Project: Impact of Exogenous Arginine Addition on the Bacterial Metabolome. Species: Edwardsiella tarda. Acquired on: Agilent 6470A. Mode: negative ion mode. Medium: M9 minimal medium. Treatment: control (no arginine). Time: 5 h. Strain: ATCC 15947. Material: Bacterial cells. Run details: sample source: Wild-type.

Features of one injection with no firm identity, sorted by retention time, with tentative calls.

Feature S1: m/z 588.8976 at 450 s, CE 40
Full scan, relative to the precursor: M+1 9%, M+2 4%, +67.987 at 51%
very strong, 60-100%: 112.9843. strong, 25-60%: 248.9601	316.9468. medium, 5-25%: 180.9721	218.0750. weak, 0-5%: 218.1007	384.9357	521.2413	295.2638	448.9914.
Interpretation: Reads as inorganic or metal-containing ion. Confidence 0.80.

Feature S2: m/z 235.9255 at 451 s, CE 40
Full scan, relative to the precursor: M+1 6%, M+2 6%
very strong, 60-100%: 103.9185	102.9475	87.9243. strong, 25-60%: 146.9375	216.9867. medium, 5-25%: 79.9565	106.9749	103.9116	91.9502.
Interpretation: Reads as inorganic or metal-containing ion. Confidence 0.80.

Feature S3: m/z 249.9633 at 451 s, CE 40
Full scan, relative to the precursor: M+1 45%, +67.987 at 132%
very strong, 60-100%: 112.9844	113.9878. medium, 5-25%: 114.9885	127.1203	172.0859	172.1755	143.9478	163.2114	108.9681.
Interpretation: Reads as inorganic or metal-containing ion. This scan alone may not settle the call. Confidence 0.78.

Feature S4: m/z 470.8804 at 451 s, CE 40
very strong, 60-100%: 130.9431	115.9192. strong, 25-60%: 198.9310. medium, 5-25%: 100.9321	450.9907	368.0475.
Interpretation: Reads as inorganic or metal-containing ion. Confidence 0.80. The spectrum may be mixed.

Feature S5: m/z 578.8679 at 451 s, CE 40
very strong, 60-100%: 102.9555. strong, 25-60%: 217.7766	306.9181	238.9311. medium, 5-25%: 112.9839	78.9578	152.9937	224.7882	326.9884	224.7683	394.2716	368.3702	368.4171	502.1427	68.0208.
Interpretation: Reads as inorganic or metal-containing ion. Confidence 0.65. The spectrum may be mixed.

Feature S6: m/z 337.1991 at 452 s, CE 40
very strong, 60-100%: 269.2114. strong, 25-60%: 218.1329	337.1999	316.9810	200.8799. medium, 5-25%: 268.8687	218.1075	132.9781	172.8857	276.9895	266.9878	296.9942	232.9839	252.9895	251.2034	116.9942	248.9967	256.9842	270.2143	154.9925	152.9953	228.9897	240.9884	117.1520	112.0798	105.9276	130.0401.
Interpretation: Ion formula probably C19H29O5-. The spectrum may be mixed.

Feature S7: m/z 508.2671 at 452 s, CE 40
very strong, 60-100%: 508.2666 [precursor]	251.2010 [C16H27O2-]	59.0126 [C2H3O2-]. strong, 25-60%: 218.2690	311.2224 [C18H31O4-]	174.9555	78.9577 [O3P-]	304.9136	269.2119 [C16H29O3-]. medium, 5-25%: 284.9745	196.0370 [C5H11NO5P-]	140.0111 [C2H7NO4P-]	359.9561	146.9592	235.9255	175.8281	210.7595.
Interpretation: C23H43NO9P-; most likely C23H44NO9P as [M-H]-. No structure assigned. This scan alone may not settle the call. Confidence 0.80. The spectrum may be mixed.

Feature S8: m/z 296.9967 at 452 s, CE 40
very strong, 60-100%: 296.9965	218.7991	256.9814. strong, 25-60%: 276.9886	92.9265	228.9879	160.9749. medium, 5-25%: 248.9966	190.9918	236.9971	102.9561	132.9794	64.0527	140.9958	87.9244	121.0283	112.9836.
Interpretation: Reads as inorganic or metal-containing ion. Confidence 0.80. The spectrum may be mixed.
